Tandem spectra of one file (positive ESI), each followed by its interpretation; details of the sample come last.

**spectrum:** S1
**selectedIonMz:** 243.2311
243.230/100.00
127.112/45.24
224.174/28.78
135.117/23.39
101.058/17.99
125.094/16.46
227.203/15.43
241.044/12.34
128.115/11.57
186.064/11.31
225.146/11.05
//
Tentative composition C15H31O2+. Retention time: 3.8 min.

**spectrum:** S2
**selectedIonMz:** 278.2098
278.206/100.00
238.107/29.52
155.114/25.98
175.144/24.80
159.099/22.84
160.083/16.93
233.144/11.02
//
Tentative composition C15H29NNaO2+. This ion alone may not settle the call. Retention time: 4.0 min.

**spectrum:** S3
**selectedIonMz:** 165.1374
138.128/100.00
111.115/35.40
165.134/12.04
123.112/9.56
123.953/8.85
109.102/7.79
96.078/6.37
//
C10H17N2+; most likely C10H16N2 as [M+H]+. No structure assigned. (p = 0.84). Retention time: 4.3 min.
Peaks: m/z 138.128 C9H16N+ (loss of HCN) | m/z 111.115 C8H15+ (loss of C2H2N2) | m/z 109.102 C8H13+ (loss of C2H4N2)
Candidates for C10H16N2 [M+H]+, with the chance of each: 2,5-diisocyano-2,4-dimethylhexane, [C-]#[N+]C(C)C(C)CC(C)(C)[N+]#[C-] (0.08) | 2,5-diisocyano-2,5-dimethylhexane, [C-]#[N+]C(C)(C)CCC(C)(C)[N+]#[C-] (0.05) | something else (0.87)

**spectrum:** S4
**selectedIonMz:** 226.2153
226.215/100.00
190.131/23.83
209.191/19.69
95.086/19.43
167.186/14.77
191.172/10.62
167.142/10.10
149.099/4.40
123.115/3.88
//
Tentative composition C14H28NO+. Retention time: 4.3 min.

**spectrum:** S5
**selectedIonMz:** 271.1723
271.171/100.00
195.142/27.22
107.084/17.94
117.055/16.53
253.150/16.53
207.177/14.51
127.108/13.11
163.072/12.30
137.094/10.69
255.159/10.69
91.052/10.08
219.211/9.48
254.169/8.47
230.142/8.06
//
Tentative composition C15H27O2S+. This ion alone may not settle the call. Retention time: 4.5 min.

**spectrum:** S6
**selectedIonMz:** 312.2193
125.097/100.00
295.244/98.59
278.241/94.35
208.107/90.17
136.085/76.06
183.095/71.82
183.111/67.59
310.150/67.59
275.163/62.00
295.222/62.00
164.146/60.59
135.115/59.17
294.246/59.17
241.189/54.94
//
Tentative composition C14H34NO4S+. This ion alone may not settle the call. Much of the strong signal is not assigned to this ion. Retention time: 4.8 min.

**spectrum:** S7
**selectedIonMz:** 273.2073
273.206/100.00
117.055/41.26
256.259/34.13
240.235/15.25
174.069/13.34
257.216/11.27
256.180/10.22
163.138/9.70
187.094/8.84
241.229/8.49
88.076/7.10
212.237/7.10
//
Mass differences fit NH3 to 256.180. Small ions: 117.055 C5H9O3+. Retention time: 4.8 min.

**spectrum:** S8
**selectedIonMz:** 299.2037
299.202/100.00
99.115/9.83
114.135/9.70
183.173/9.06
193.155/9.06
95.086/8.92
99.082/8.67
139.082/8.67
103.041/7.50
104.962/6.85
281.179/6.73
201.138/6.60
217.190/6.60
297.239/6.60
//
Small ions: 99.115 C7H15+, 95.086 C7H11+. Retention time: 5.1 min.

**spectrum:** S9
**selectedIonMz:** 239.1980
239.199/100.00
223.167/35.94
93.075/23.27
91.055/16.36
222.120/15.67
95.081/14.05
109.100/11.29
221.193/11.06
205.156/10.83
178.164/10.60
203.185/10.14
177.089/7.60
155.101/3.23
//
Composition C15H27O2+; not identified further. A better scan would help confirm this. Retention time: 5.1 min.

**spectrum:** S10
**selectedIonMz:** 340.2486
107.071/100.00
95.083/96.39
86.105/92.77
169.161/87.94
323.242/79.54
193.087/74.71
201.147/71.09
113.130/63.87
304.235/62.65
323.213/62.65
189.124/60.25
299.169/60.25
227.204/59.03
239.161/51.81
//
Tentative composition C19H34NO4+. Much of the strong signal is not assigned to this ion. Retention time: 5.1 min.

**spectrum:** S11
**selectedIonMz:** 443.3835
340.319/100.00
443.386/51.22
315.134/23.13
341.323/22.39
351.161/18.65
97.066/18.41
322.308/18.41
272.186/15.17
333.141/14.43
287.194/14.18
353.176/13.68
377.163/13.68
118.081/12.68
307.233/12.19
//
Formula candidates: C25H51N2O4+ (39% of fragment height). Retention time: 5.2 min.

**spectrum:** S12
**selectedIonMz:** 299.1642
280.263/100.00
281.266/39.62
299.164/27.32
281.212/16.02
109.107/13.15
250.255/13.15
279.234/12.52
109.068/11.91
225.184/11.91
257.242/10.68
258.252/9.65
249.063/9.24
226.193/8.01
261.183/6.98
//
Tentative composition C19H23O3+. A better scan would help confirm this. Much of the strong signal is not assigned to this ion. Retention time: 5.3 min.

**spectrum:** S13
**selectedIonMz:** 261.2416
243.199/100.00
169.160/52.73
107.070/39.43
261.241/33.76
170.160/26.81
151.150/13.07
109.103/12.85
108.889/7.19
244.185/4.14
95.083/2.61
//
Composition C15H33O3+; not identified further. A better scan would help confirm this. Much of the strong signal is not assigned to this ion. Retention time: 5.3 min.

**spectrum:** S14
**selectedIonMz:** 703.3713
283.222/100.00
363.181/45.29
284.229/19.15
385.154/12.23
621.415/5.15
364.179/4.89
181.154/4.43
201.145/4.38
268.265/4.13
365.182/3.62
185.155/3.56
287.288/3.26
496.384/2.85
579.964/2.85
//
Tentative composition C30H64NaO12S2+. (p = 0.86). Retention time: 5.3 min.
Peaks: m/z 621.415 C30H62NaO11+ (loss of H2OS2) | m/z 283.222 C15H32NaO3+
Candidates for C15H32O6S [2M+Na]+, with the chance of each: 2-(2-undecoxyethoxy)ethyl hydrogen sulfate, CCCCCCCCCCCOCCOCCOS(=O)(=O)O (0.30) | (2-dodecoxy-3-hydroxypropyl) hydrogen sulfate, CCCCCCCCCCCCOC(CO)COS(=O)(=O)O (0.07) | (3-dodecoxy-2-hydroxypropyl) hydrogen sulfate, CCCCCCCCCCCCOCC(O)COS(=O)(=O)O (0.05) | something else (0.58)

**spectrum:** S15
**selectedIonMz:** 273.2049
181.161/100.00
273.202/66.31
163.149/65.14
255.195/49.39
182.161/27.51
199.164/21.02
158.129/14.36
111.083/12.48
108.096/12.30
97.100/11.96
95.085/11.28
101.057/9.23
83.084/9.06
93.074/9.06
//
Mass differences fit H2O to 255.195. Small ions: 97.100 C7H13+, 95.085 C7H11+, 83.084 C6H11+. Retention time: 5.4 min.

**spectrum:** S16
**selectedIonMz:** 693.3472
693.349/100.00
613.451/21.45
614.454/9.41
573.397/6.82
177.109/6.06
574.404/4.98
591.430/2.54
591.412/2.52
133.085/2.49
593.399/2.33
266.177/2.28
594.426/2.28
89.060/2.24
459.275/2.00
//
Small ions: 89.060 C4H9O2+. Retention time: 5.8 min.

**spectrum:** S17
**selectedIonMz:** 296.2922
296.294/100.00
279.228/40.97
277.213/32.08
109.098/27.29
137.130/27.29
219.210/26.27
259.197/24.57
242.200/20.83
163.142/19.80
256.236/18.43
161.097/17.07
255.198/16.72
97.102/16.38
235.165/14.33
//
Tentative composition C19H38NO+. A better scan would help confirm this. Retention time: 5.9 min.

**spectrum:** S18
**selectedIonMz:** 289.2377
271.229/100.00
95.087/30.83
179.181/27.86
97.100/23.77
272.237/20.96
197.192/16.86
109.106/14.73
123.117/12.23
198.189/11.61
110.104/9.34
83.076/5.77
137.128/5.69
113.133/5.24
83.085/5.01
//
Tentative composition C16H33O4+. A better scan would help confirm this. Retention time: 6.0 min.

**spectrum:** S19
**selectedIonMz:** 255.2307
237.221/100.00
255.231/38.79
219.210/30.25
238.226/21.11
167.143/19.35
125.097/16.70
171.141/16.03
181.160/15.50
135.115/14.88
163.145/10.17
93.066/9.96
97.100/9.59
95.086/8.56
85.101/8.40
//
Probably FA 16:1, C16H30O2, as [M+H]+. A better scan would help confirm this. (p = 0.77). Retention time: 6.0 min.
Peaks: m/z 255.231 C16H31O2+ (precursor) | m/z 237.221 C16H29O+ (loss of H2O) | m/z 219.210 C16H27+ (loss of 2 H2O) | m/z 167.143 C11H19O+ (loss of C5H12O) | m/z 95.086 C7H11+ | m/z 85.101 C6H13+

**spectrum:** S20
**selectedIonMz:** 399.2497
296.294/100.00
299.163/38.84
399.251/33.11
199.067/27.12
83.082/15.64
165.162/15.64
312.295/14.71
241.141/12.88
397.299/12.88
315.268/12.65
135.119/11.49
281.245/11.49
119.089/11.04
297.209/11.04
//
Composition C18H40O7P+; not identified further. A better scan would help confirm this. Retention time: 6.2 min.

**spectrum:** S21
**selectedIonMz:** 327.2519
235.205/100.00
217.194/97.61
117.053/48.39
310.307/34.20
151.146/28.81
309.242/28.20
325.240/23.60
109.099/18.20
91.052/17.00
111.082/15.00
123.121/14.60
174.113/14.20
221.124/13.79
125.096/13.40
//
A weak lead: MG 16:2, C19H34O4, [M+H]+. (p = 0.65). Retention time: 6.3 min.
Peaks: m/z 309.242 C19H33O3+ (loss of H2O) | m/z 235.205 C16H27O+ (loss of C3H8O3) | m/z 217.194 C16H25+ | m/z 125.096 C8H13O+ | m/z 117.053 C5H9O3+ | m/z 111.082 C7H11O+

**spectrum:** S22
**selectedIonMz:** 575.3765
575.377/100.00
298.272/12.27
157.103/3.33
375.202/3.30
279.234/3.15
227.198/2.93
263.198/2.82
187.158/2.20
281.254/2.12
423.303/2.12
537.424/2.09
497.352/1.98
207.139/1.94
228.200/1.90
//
Composition C28H56NaO10+; not identified further. This ion alone may not settle the call. Retention time: 6.4 min.

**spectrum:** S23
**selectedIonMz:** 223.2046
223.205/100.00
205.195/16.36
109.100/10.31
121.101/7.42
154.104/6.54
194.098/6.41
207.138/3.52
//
[M+H]+ of C15H26O; best candidate, uncertain: Bisabolol, CC(C)=CCCC(C)(O)C1CC=C(C)CC1. (p = 0.52). Retention time: 6.4 min.
Peaks: m/z 223.205 C15H27O+ (precursor) | m/z 205.195 C15H25+ (loss of H2O) | m/z 121.101 C9H13+ | m/z 109.100 C8H13+
Candidates for C15H26O [M+H]+, with the chance of each: Bisabolol, CC(C)=CCCC(C)(O)C1CC=C(C)CC1 (0.52) | Guaiol(-), CC1CCC(C(C)(C)O)CC2=C1CCC2C (0.17) | 4,7,7,10-tetramethyl-12-oxatricyclo[6.3.1.01,5]dodecane, CC1CC2OC3(CCC(C)C3CC2(C)C)C1 (0.04) | something else (0.27)

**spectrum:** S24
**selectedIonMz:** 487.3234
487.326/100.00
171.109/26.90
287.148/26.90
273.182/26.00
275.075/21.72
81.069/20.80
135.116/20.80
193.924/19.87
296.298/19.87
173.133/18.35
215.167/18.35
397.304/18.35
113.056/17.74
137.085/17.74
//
Tentative composition C24H48NaO8+. This ion alone may not settle the call. Retention time: 6.4 min.

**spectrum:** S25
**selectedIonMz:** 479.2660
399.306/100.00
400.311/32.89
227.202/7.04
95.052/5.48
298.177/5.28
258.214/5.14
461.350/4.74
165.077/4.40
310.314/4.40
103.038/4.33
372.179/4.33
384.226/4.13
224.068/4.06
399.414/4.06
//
Tentative composition C21H44NaO8S+. Likely class: Organic sulfuric acids and derivatives. A better scan would help confirm this. (p = 0.70). Retention time: 6.4 min.
Peaks: m/z 399.306 C21H44NaO5+ (loss of SO3) | m/z 227.202 C14H27O2+ | m/z 165.077 C6H13O5+ | m/z 103.038 C4H7O3+
Candidates for C21H44O8S [M+Na]+, with the chance of each: CCCCCCCCCCCCCOCCOCCOCCOCCOS(=O)(=O)O (0.31) | something else (0.69)

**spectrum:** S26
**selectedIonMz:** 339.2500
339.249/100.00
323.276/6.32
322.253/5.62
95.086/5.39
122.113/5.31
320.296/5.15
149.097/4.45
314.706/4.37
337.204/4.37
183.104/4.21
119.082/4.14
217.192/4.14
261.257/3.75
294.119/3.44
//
Tentative composition C18H36NaO4+. A better scan would help confirm this. Retention time: 6.7 min.

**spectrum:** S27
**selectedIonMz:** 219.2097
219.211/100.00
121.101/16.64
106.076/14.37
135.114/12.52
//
Composition C16H27+; not identified further. May be an in-source fragment. Retention time: 6.7 min.

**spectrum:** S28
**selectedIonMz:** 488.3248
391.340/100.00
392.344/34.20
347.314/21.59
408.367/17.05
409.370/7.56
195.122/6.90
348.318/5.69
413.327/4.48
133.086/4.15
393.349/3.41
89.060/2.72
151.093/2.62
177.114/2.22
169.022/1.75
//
Tentatively CCCCCCCCCCCCCCOCCOCCOCCOCCOS(=O)(=O)O or a related isomer (C22H46O8S, [M+NH4]+). Likely class: Organic sulfuric acids and derivatives. (p = 0.62). Retention time: 6.8 min.
Peaks: m/z 391.340 C22H47O5+ (loss of H3NO3S) | m/z 347.314 C20H43O4+ | m/z 195.122 C8H19O5+ | m/z 133.086 C6H13O3+
Candidates for C22H46O8S [M+NH4]+, with the chance of each: CCCCCCCCCCCCCCOCCOCCOCCOCCOS(=O)(=O)O (0.62) | something else (0.38)

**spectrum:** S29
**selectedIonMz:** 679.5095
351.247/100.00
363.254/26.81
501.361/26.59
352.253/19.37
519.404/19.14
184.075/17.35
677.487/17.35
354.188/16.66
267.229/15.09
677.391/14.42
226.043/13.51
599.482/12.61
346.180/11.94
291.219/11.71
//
A weak lead: MG 16:1, C19H36O4, [2M+Na]+. This ion alone may not settle the call. (p = 0.62). Retention time: 6.8 min.
Peaks: m/z 519.404 C30H56NaO5+ | m/z 363.254 C22H35O4+ | m/z 351.247 C19H36NaO4+

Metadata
Source: Homo sapiens
Mass spectrometer: maXis
Preparation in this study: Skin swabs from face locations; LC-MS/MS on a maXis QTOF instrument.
Material: facial skin swab
Treatment: Colgate facial cleanser
Time: day 14, 4 hours after use
Title: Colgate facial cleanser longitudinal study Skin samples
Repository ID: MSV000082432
